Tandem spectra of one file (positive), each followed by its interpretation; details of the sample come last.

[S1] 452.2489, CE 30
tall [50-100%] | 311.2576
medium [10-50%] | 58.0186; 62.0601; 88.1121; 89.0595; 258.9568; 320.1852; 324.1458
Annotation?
Candidate ion formulas, none certain: C20H38NO10+ 0.88. Under C20H38NO10+: peaks explained: 320.1852 C18H26NO4+, 311.2576 C19H35O3+, 89.0595 C4H9O2+. The spectrum may be mixed. RT = 2.3 min

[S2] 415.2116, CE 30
tall [50-100%] | 119.0853 [C9H11+]
short [0-10%] | 113.0596 [C6H9O2+]; 153.0359
Annotation?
Best ion formula, uncertain: C24H31O6+. Confidence 0.66. The spectrum may be mixed. RT = 2.3 min.
Chance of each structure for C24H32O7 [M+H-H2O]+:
- Schizandrin, COc1cc2c(c(OC)c1OC)-c1c(cc(OC)c(OC)c1OC)CC(C)(O)C(C)C2: 0.26
- something else: 0.74

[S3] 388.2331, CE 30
tall [50-100%] | 88.1120 [C5H14N+]
medium [10-50%] | 85.0289 [C4H5O2+]; 269.2460 [C17H33O2+]; 332.1349
What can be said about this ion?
Best ion formula, uncertain: C19H34NO7+. This ion alone may not settle the call. Confidence 0.58. The spectrum may be mixed. RT = 2.3 min

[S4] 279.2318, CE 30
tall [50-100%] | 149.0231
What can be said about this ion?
Ion formula C18H31O2+; adduct and structure open. A better scan would help confirm this. Much of the strong signal is not assigned to this ion. The spectrum may be mixed. RT = 2.3 min

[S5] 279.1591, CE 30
tall [50-100%] | 149.0231 [C8H5O3+]
Which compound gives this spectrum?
C16H23O4+; most likely C16H22O4 as [M+H]+. No structure assigned. Likely class: Benzene and substituted derivatives. A better scan would help confirm this. Confidence 0.78. RT = 2.4 min.
Chance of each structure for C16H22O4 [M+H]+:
- Dibutyl phthalate, CCCCOC(=O)c1ccccc1C(=O)OCCCC: 0.29
- Butyl isobutyl phthalate, CCCCOC(=O)c1ccccc1C(=O)OCC(C)C: 0.06
- Octyl hydrogen phthalate, CCCCCCCCOC(=O)c1ccccc1C(=O)O: 0.04
- something else: 0.61

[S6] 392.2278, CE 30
tall [50-100%] | 88.1121 [C5H14N+]; 97.0647 [C6H9O+]
medium [10-50%] | 64.0796; 101.0607; 113.0600 [C6H9O2+]; 123.0806 [C8H11O+]; 128.9946; 149.0230 [C8H5O3+]; 159.9535; 365.0116
What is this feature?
Best ion formula, uncertain: C18H34NO8+. A better scan would help confirm this. Confidence 0.73. The spectrum may be mixed. RT = 2.4 min

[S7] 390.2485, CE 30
tall [50-100%] | 59.0605; 88.1121 [C5H14N+]; 111.0441 [C6H7O2+]; 149.0222 [C8H5O3+]
Annotation?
Best ion formula, uncertain: C19H36NO7+. A better scan would help confirm this. Confidence 0.83. RT = 2.4 min

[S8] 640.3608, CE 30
tall [50-100%] | 184.0730
short [0-10%] | 86.0963 [C5H12N+]
What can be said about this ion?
Best ion formula, uncertain: C31H56NNaO9P+. This ion alone may not settle the call. Confidence 0.72. RT = 2.4 min

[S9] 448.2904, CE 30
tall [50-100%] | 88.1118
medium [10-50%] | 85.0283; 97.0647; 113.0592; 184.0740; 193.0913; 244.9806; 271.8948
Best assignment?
Fragments with one fitting formula: 113.0592 C6H9O2+, 97.0647 C6H9O+, 88.1118 C5H14N+, 85.0283 C4H5O2+. Candidate ion formulas, none certain: C22H42NO8+ 0.49. The spectrum may be mixed. RT = 2.4 min

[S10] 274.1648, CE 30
tall [50-100%] | 211.1329 [C12H19O3+ (CH5NO2 lost)]; 239.1288
medium [10-50%] | 109.0644 [C7H9O+]; 113.0598 [C6H9O2+]; 115.9602; 169.1220 [C10H17O2+]; 193.1217 [C12H17O2+ (CH7NO3 lost)]; 221.1168 [C13H17O3+ (2 H2O + NH3 lost)]
What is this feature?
C13H24NO5+; most likely C13H20O5 as [M+NH4]+. No structure assigned. Confidence 0.94. RT = 2.4 min

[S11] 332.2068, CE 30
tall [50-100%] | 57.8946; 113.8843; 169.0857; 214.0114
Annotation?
Best ion formula, uncertain: C16H30NO6+. A better scan would help confirm this. The spectrum may be mixed. RT = 2.4 min

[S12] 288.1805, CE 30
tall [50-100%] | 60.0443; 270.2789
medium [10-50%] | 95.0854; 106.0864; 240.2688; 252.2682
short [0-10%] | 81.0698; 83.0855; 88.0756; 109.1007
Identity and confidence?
Best ion formula, uncertain: C14H26NO5+. A better scan would help confirm this. Much of the strong signal is not assigned to this ion. The spectrum may be mixed. RT = 2.4 min

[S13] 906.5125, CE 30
tall [50-100%] | 184.0731 [C5H15NO4P+]
Which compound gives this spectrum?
Best ion formula, uncertain: C48H77NO13P+. Confidence 0.66. RT = 2.4 min.
Chance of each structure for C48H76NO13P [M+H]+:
- CCC=CCC=CCC=CCC=CCC=CCC=CCCC(=O)OC(COC(=O)CCCCCCC1C(=O)CC(O)C1C=CC(O)CCCCC)COP(=O)(O)OCC(N)C(=O)O: 0.08
- CCC=CCC=CCC=CCC=CCC=CCC=CCCC(=O)OC(COC(=O)CCCCCCC1C(O)CC(=O)C1C=CC(O)CCCCC)COP(=O)(O)OCC(N)C(=O)O: 0.04
- something else: 0.88

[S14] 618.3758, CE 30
tall [50-100%] | 184.0732 [C5H15NO4P+]
Annotation?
Best ion formula, uncertain: C31H57NO9P+. RT = 2.4 min

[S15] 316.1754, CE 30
tall [50-100%] | 67.9321; 102.0915 [C5H12NO+]; 111.0442 [C6H7O2+]; 123.1166 [C9H15+]
medium [10-50%] | 242.0807
What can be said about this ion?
Best ion formula, uncertain: C15H26NO6+. Confidence 0.54. The spectrum may be mixed. RT = 2.4 min

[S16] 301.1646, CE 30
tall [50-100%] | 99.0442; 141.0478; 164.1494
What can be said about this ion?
Best ion formula, uncertain: C15H25O6+. This ion alone may not settle the call. The spectrum may be mixed. RT = 2.4 min

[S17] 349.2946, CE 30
tall [50-100%] | 71.0855 [C5H11+]; 85.1011 [C6H13+]
medium [10-50%] | 55.9408; 57.0698 [C4H9+]; 91.9112; 107.1072; 133.0864; 213.0228; 227.9711
What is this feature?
Best ion formula, uncertain: C19H41O5+. Confidence 0.70. The spectrum may be mixed. RT = 2.4 min.
Chance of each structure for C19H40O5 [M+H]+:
- 2-[2-[2-(2-undecoxyethoxy)ethoxy]ethoxy]ethanol, CCCCCCCCCCCOCCOCCOCCOCCO: 0.16
- something else: 0.84

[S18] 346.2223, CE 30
tall [50-100%] | 99.0440 [C5H7O2+]; 113.0601 [C6H9O2+]
medium [10-50%] | 73.0515; 77.0715; 98.1045; 267.1861
Best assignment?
Ion formula C17H32NO6+; adduct and structure open. A better scan would help confirm this. Confidence 0.92. RT = 2.4 min

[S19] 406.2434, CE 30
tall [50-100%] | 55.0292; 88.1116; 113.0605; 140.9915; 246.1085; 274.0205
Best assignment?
Best ion formula, uncertain: C19H36NO8+. A better scan would help confirm this. RT = 2.4 min

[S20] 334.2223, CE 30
tall [50-100%] | 97.0646 [C6H9O+]; 101.0597 [C5H9O2+]; 113.0597 [C6H9O2+]; 115.0749 [C6H11O2+]
medium [10-50%] | 57.0335 [C3H5O+]; 79.0005; 88.0381; 95.0852 [C7H11+]; 99.0446 [C5H7O2+]; 109.0647 [C7H9O+]; 111.0805 [C7H11O+]; 123.0801 [C8H11O+]; 131.0706 [C6H11O3+]; 137.0954 [C9H13O+]; 149.0594 [C9H9O2+]; 289.8138
Annotation?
C16H32NO6+; most likely C16H28O6 as [M+NH4]+. No structure assigned. Confidence 0.74. The spectrum may be mixed. RT = 2.4 min

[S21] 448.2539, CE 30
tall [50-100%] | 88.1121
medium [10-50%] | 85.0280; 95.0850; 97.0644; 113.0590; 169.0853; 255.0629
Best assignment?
Fragments with one fitting formula: 97.0644 C6H9O+, 95.0850 C7H11+, 88.1121 C5H14N+, 85.0280 C4H5O2+. The spectrum may be mixed. RT = 2.4 min

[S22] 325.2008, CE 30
tall [50-100%] | 74.9535; 99.0803 [C6H11O+]; 163.1116 [C11H15O+]; 314.7895
Which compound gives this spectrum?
Best ion formula, uncertain: C18H29O5+. A better scan would help confirm this. Confidence 0.88. The spectrum may be mixed. RT = 2.4 min

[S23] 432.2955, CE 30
tall [50-100%] | 88.1119 [C5H14N+]; 119.0856 [C9H11+]; 135.0804 [C9H11O+]
medium [10-50%] | 52.9852; 59.0603; 239.1049; 372.4580
Which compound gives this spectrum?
Best ion formula, uncertain: C22H42NO7+. A better scan would help confirm this. Confidence 0.71. The spectrum may be mixed. RT = 2.4 min

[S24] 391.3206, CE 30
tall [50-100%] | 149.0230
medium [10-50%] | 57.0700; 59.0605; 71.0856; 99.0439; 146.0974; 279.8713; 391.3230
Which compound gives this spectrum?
Ion formula C25H43O3+; adduct and structure open. The spectrum may be mixed. RT = 2.4 min

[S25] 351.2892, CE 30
tall [50-100%] | 83.0489 [C5H7O+]; 111.0804 [C7H11O+]; 123.1160 [C9H15+]; 137.1328 [C10H17+]; 170.8615; 181.2233; 183.1375 [C11H19O2+]; 197.1530 [C12H21O2+]
Best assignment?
Best ion formula, uncertain: C22H39O3+. Confidence 0.53. The spectrum may be mixed. RT = 2.4 min

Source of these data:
Sample origin: Caenorhabditis elegans
MS platform: Thermo Orbitrap ID-X Tribrid
Run details: medium: NGM plates with OP50, 51 mM NaCl; time: day 1 adult; material: whole worms (day 1 adults); method: positive mode lipidomics, C18; genotype: wild type; sample source: C.Elegans tissue
Study: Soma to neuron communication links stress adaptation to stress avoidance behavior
